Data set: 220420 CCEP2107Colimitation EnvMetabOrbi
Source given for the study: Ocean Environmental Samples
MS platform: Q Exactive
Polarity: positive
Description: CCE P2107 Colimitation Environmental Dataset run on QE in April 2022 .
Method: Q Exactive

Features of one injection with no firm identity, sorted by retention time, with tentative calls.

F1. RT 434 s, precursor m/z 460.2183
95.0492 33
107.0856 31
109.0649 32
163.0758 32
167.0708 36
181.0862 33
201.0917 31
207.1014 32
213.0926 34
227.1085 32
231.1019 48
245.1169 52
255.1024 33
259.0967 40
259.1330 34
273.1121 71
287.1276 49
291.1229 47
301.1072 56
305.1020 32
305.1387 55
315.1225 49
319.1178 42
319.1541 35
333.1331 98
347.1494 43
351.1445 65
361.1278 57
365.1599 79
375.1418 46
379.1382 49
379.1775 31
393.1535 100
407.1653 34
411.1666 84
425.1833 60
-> Ion C21H34NO10+, likely [M+NH4]+ of C21H30O10; structure open.
Annotated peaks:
- 95.0492 C6H7O+
- 107.0856 C8H11+
- 109.0649 C7H9O+
- 163.0758 C10H11O2+
- 167.0708 C9H11O3+
- 181.0862 C10H13O3+
- 201.0917 C13H13O2+
- 207.1014 C12H15O3+
- 231.1019 C14H15O3+
- 245.1169 C15H17O3+
- 315.1225 C18H19O5+
- 319.1541 C18H23O5+
- 333.1331 C18H21O6+
- 347.1494 C19H23O6+
- 351.1445 C18H23O7+
- 361.1278 C19H21O7+
- 365.1599 C19H25O7+
- 379.1382 C19H23O8+

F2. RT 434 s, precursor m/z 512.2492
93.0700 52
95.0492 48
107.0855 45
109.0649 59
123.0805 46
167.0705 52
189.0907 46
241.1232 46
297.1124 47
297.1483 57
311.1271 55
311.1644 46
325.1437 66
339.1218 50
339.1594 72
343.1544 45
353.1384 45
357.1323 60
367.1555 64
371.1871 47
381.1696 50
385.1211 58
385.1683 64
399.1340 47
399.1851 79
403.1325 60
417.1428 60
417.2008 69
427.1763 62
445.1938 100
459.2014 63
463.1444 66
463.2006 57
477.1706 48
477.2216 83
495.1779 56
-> Ion formula C25H38NO10+; adduct and structure open. A better scan would help confirm this.

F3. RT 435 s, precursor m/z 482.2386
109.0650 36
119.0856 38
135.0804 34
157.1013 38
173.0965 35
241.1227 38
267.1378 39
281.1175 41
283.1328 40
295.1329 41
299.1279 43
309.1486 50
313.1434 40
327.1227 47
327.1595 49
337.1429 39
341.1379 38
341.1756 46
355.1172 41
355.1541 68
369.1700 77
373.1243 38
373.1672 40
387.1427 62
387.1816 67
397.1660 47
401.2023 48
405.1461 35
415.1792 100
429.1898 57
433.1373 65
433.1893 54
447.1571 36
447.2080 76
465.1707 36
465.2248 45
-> Ion C24H36NO9+, likely [M+NH4]+ of C24H32O9; structure open.

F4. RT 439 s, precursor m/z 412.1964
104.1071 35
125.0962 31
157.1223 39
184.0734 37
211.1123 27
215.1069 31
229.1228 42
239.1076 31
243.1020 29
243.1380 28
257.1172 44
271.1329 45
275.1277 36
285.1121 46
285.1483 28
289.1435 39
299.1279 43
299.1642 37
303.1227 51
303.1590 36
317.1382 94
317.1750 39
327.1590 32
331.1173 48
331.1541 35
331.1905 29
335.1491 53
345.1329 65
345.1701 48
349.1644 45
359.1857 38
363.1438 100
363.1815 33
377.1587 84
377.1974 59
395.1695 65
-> Mass differences fit NH3 to 395.1695, H2O + NH3 to 377.1587. Formula candidates: C20H30NO8+ (score 0.84, explains 86%). If C20H30NO8+: fragments: 395.1695 C20H27O8+, 377.1587 C20H25O7+, 363.1438 C19H23O7+, 349.1644 C19H25O6+, 345.1329 C19H21O6+, 335.1491 C18H23O6+, 331.1541 C19H23O5+, 331.1173 C18H19O6+, 317.1750 C19H25O4+, 317.1382 C18H21O5+, 303.1590 C18H23O4+, 303.1227 C17H19O5+, 299.1642 C19H23O3+, 299.1279 C18H19O4+, 289.1435 C17H21O4+, 285.1483 C18H21O3+, 285.1121 C17H17O4+, 275.1277 C16H19O4+, 271.1329 C17H19O3+, 243.1380 C16H19O2+, 229.1228 C15H17O2+, 215.1069 C14H15O2+, 211.1123 C15H15O+, 157.1223 C9H17O2+, 125.0962 C8H13O+. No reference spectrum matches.

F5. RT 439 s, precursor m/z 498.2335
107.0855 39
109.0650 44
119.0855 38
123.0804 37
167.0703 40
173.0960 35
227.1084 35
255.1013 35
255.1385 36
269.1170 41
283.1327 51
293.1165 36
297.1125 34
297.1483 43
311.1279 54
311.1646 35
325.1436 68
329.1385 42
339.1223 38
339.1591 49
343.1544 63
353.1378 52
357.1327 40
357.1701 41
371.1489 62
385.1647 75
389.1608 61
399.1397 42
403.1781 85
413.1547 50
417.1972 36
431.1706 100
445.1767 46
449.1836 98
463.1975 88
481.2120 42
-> Ion C24H36NO10+, likely [M+NH4]+ of C24H32O10; structure open.
Annotated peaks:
- 107.0855 C8H11+
- 109.0650 C7H9O+
- 119.0855 C9H11+
- 123.0804 C8H11O+
- 167.0703 C9H11O3+
- 173.0960 C12H13O+
- 255.1013 C16H15O3+
- 255.1385 C17H19O2+
- 269.1170 C17H17O3+
- 339.1591 C21H23O4+
- 353.1378 C21H21O5+
- 357.1701 C21H25O5+
- 371.1489 C21H23O6+
- 385.1647 C22H25O6+
- 389.1608 C21H25O7+
- 431.1706 C23H27O8+
- 463.1975 C24H31O9+

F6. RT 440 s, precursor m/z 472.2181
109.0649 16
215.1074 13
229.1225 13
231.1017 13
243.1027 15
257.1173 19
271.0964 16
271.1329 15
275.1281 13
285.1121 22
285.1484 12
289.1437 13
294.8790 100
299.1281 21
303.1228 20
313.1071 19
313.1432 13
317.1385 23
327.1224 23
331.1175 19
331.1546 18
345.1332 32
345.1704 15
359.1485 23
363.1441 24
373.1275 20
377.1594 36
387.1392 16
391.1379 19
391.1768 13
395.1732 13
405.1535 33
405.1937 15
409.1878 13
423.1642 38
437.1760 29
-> Ion C22H34NO10+, likely [M+NH4]+ of C22H30O10; structure open.
Annotated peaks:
- 109.0649 C7H9O+
- 215.1074 C14H15O2+
- 229.1225 C15H17O2+
- 231.1017 C14H15O3+
- 243.1027 C15H15O3+
- 257.1173 C16H17O3+
- 275.1281 C16H19O4+
- 289.1437 C17H21O4+
- 313.1432 C19H21O4+
- 327.1224 C19H19O5+
- 331.1546 C19H23O5+
- 345.1332 C19H21O6+
- 345.1704 C20H25O5+
- 359.1485 C20H23O6+
- 363.1441 C19H23O7+
- 373.1275 C20H21O7+
- 377.1594 C20H25O7+
- 405.1535 C21H25O8+
- 423.1642 C21H27O9+

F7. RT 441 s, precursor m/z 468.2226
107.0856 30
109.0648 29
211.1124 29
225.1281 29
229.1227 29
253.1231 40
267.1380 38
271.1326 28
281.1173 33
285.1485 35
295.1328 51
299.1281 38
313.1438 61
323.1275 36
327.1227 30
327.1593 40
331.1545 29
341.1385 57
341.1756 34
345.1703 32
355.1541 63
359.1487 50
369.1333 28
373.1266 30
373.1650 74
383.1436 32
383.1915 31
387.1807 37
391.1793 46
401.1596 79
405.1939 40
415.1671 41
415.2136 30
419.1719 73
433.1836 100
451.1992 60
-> Ion C23H34NO9+, likely [M+NH4]+ of C23H30O9; structure open.
Annotated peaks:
- 107.0856 C8H11+
- 109.0648 C7H9O+
- 211.1124 C15H15O+
- 225.1281 C16H17O+
- 229.1227 C15H17O2+
- 253.1231 C17H17O2+
- 271.1326 C17H19O3+
- 285.1485 C18H21O3+
- 323.1275 C20H19O4+
- 327.1593 C20H23O4+
- 331.1545 C19H23O5+
- 341.1385 C20H21O5+
- 341.1756 C21H25O4+
- 345.1703 C20H25O5+
- 355.1541 C21H23O5+
- 359.1487 C20H23O6+
- 369.1333 C21H21O6+
- 373.1650 C21H25O6+
- 387.1807 C22H27O6+
- 401.1596 C22H25O7+

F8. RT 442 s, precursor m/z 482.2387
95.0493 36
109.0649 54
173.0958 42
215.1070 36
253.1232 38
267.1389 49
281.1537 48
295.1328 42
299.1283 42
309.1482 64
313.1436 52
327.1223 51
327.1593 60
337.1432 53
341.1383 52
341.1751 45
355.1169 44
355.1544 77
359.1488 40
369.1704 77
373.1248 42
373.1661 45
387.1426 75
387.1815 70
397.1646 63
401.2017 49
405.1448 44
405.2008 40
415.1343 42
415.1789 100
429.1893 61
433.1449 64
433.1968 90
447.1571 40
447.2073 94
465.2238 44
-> Ion formula C24H36NO9+; adduct and structure open.
